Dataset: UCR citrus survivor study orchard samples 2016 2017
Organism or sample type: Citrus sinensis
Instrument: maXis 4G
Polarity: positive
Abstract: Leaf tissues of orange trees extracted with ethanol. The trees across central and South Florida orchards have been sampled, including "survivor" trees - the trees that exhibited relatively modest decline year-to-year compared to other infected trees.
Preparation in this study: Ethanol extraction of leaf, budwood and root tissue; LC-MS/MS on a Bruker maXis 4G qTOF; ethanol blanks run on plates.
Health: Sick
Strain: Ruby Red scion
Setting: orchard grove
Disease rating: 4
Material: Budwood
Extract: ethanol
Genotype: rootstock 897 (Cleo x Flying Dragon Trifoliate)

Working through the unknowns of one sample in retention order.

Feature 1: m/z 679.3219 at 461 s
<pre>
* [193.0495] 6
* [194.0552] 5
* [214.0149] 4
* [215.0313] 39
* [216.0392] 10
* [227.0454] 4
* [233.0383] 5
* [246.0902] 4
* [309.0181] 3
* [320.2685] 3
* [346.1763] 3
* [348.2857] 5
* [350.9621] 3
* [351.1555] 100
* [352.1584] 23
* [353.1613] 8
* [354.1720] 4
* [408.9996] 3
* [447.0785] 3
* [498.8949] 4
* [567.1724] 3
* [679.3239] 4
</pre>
Ion formula probably C40H48NaO8+. A better scan would help confirm this. Confidence 0.76.

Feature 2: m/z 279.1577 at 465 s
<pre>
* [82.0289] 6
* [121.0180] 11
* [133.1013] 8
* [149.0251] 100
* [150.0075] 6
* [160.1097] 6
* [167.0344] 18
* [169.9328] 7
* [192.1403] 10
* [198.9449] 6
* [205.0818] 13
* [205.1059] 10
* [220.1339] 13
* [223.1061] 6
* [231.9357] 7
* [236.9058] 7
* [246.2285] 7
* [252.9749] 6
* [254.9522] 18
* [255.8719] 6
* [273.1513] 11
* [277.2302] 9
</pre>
Ion formula probably C16H23O4+. A better scan would help confirm this. Some main peaks are unassigned, so the spectrum may be mixed.

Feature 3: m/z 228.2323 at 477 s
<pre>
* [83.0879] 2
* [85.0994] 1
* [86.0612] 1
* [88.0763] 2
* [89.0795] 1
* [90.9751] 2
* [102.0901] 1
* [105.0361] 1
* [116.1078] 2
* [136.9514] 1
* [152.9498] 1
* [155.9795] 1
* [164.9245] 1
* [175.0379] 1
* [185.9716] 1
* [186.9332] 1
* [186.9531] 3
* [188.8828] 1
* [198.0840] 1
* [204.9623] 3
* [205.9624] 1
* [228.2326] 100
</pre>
Fragment formulas: 116.1078 C6H14NO+, 88.0763 C4H10NO+. Ion formula probably C14H30NO+.

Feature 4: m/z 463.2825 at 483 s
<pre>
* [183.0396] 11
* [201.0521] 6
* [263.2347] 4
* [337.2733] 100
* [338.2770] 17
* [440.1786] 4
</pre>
Ion C23H44O7P+, likely [M+H]+ of C23H43O7P; structure open. Likely class: Glycerophospholipids. A better scan would help confirm this. Confidence 0.91.
Possible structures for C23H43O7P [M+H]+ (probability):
- CCCCCC=CCC=CCCCCCCCC(=O)OCC(O)COP(=O)(O)OCC: 45%
- CCCCCC=CCC=CCCCCCCCC(=O)OCC(O)COP(=O)(OC)OC (in silico): 4%
- CCCCCC=CCC=CCCCCCCCC(=O)OC(CO)COP(=O)(O)OCC (in silico): 3%
- not listed: 48%

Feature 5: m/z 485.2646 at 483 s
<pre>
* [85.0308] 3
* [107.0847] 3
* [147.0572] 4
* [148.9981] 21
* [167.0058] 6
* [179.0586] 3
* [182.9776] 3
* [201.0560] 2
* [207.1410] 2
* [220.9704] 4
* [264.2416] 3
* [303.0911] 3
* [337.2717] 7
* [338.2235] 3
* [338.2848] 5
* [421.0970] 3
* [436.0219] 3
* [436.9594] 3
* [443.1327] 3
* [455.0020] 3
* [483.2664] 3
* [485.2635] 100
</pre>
Ion formula probably C23H43NaO7P+. A better scan would help confirm this.

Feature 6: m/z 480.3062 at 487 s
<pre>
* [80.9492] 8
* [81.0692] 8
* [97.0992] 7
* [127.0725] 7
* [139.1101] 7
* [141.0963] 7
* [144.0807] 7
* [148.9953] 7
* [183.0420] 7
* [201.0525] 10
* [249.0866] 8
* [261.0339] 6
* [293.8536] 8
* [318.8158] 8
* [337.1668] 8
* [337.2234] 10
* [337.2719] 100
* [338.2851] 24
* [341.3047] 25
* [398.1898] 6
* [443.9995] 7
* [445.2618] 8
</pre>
Ion formula probably C23H47NO7P+. A better scan would help confirm this.

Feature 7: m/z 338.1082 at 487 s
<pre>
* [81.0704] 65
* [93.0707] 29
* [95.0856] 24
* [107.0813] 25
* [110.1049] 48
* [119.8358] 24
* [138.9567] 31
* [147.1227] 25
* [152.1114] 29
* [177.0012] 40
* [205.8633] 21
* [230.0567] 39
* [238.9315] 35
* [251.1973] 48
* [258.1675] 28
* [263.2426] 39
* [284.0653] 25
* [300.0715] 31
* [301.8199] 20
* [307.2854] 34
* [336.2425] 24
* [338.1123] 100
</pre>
Fragments with one fitting formula: 107.0813 C3H11N2O2+, 93.0707 C7H9+, 81.0704 C6H9+. No formula scored well. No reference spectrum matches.

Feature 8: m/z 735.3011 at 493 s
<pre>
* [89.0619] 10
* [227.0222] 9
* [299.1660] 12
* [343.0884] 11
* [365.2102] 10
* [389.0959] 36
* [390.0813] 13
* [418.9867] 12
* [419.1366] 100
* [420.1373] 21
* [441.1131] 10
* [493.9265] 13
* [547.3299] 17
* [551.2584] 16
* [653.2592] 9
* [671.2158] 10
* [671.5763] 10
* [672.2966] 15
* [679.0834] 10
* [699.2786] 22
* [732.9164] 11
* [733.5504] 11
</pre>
Neutral losses: 2 H2O to 699.2786. No formula scored well. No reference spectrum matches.

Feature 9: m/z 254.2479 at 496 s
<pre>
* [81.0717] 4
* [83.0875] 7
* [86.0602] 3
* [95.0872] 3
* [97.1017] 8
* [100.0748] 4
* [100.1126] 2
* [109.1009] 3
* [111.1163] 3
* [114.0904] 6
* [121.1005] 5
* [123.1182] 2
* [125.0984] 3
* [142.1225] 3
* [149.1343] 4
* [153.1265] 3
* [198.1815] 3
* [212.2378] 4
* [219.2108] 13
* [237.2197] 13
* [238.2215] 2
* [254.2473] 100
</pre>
Neutral losses: H2O + NH3 to 219.2108, C2H2O to 212.2378. Fragments: 219.2108 C16H27+, 97.1017 C7H13+. Composition C16H32NO+; not identified further. Confidence 0.99.

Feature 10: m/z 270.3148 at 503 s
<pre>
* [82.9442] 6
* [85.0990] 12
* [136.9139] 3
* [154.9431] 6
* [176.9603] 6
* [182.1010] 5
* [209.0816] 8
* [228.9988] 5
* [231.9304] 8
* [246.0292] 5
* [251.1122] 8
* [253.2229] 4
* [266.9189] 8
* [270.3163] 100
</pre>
Ion formula probably C18H40N+. A better scan would help confirm this.

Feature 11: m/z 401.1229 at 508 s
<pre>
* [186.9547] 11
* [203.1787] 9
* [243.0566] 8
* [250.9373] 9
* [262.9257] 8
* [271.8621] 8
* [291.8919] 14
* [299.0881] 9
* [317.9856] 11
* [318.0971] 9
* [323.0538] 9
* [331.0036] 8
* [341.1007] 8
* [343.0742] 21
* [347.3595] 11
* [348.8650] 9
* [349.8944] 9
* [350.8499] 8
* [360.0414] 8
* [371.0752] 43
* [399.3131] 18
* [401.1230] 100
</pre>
Neutral losses: C2H4O2 to 341.1007. Fragments: 371.0752 C19H15O8+, 323.0538 C18H11O6+. Ion formula probably C21H21O8+.

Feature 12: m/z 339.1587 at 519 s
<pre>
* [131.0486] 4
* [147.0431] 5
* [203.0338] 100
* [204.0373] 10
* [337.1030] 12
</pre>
Ion C21H23O4+, likely [M+H]+ of C21H22O4; structure open. A better scan would help confirm this. Confidence 0.83.
Possible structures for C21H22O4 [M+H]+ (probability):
- Bergamottin, CC(C)=CCCC(C)=CCOc1c2ccoc2cc2oc(=O)ccc12: 20%
- C=CC(C)(CCC=C(C)C)Oc1c2ccoc2cc2oc(=O)ccc12: 8%
- CC(C)=CCCC(C)=CCOc1cc(=O)oc2cc3occc3cc12: 5%
- CC1=C(COc2c3ccoc3cc3oc(=O)ccc23)CC(C)(C)CC1: 3%
- 8-geranyloxypsoralen, CC(C)=CCCC(C)=CCOc1c2occc2cc2ccc(=O)oc12: 3%
- not listed: 61%

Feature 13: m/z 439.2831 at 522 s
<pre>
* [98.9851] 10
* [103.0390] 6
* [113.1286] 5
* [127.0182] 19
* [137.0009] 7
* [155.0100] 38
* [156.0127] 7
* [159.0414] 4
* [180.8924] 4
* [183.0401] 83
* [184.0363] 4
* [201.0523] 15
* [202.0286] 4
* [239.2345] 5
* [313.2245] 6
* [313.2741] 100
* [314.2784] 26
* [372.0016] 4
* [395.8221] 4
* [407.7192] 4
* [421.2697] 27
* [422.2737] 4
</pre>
Fragment formulas: 313.2741 C19H37O3+, 201.0523 C5H14O6P+, 155.0100 C3H8O5P+, 137.0009 C3H6O4P+, 103.0390 C4H7O3+, 98.9851 H4O4P+. [M+H]+ of C21H43O7P; a weak lead is CCCCCCCCCCCCCCCC(=O)OCC(O)COP(=O)(O)OCC or something close to it. Likely class: Glycerophospholipids. Confidence 0.64.
Possible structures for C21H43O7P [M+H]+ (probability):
- CCCCCCCCCCCCCCCC(=O)OCC(O)COP(=O)(O)OCC: 64%
- CCCCCCCCCCCCCCCC(=O)OCC(O)COP(=O)(OC)OC: 7%
- not listed: 29%

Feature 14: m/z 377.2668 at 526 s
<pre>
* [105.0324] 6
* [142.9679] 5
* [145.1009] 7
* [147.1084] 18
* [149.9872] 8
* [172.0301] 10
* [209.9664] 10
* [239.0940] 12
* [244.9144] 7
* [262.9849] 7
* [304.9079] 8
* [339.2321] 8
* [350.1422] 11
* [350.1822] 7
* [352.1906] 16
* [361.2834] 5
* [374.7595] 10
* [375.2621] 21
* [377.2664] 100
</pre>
Ion formula probably C21H38NaO4+. This ion alone may not settle the call.

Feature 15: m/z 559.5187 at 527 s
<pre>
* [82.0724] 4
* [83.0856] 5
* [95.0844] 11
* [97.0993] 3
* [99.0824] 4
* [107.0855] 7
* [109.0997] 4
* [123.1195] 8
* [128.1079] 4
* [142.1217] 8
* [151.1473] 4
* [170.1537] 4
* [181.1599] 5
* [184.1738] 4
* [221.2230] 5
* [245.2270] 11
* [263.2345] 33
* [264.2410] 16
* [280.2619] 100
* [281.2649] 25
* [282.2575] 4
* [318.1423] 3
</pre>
Ion formula probably C36H67N2O2+. This ion alone may not settle the call.

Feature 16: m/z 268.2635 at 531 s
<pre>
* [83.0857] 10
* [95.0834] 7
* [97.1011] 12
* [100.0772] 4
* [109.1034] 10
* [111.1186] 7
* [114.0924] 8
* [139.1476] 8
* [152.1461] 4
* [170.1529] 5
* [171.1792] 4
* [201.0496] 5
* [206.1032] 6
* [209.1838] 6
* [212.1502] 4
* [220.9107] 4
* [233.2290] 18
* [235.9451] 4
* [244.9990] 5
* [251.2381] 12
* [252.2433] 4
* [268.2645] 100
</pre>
Neutral losses: NH3 to 251.2381. Peaks explained: 251.2381 C17H31O+, 114.0924 C6H12NO+, 97.1011 C7H13+, 83.0857 C6H11+. Ion formula probably C17H34NO+.

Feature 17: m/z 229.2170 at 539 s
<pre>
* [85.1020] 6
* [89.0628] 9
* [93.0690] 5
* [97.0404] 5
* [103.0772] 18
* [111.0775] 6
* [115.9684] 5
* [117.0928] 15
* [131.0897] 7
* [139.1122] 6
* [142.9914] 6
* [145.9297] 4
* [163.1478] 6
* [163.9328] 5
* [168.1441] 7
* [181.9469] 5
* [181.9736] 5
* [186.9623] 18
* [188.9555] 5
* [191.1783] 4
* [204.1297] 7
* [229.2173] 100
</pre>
Ion formula probably C14H29O2+. A better scan would help confirm this.

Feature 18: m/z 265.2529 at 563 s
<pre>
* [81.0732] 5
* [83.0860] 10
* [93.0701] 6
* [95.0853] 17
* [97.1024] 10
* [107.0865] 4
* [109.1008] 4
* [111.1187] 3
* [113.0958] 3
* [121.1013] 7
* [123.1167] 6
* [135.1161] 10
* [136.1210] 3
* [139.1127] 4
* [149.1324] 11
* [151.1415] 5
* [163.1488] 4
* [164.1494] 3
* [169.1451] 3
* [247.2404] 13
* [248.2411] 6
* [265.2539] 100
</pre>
Composition C18H33O+; not identified further. A better scan would help confirm this. Confidence 0.98.

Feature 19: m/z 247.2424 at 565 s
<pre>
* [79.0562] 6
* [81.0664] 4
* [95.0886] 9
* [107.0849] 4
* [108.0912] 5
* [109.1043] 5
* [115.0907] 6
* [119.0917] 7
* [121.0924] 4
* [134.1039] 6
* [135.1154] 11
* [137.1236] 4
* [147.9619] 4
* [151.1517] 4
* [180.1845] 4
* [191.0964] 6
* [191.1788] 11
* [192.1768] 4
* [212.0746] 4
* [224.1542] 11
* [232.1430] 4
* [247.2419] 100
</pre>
Neutral losses: C4H8 to 191.1788. Peaks explained: 191.1788 C14H23+, 107.0849 C8H11+. Composition C18H31+; not identified further.

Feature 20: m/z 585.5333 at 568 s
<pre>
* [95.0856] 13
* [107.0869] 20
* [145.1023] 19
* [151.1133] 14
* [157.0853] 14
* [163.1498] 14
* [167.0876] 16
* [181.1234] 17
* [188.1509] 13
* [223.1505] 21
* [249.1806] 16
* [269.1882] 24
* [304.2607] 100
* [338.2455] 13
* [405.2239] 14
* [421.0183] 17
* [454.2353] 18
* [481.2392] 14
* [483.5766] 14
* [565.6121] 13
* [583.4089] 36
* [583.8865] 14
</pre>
Ion formula probably C36H70N2NaO2+. This ion alone may not settle the call.

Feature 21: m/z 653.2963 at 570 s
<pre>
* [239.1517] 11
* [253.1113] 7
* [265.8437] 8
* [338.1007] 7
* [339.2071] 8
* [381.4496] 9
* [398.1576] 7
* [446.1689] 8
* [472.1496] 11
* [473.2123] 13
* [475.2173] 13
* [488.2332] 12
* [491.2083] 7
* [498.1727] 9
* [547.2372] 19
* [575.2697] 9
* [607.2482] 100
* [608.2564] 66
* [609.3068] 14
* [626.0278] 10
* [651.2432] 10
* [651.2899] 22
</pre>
Neutral losses: CO2 to 609.3068. Ion formula probably C37H41N4O7+.

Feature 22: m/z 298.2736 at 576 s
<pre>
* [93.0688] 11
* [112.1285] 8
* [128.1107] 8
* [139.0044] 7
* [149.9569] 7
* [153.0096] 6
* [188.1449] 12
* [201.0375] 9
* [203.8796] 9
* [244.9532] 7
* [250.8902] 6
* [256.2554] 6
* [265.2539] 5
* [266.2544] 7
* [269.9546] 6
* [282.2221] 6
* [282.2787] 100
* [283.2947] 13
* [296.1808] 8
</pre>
Composition C18H36NO2+; not identified further.
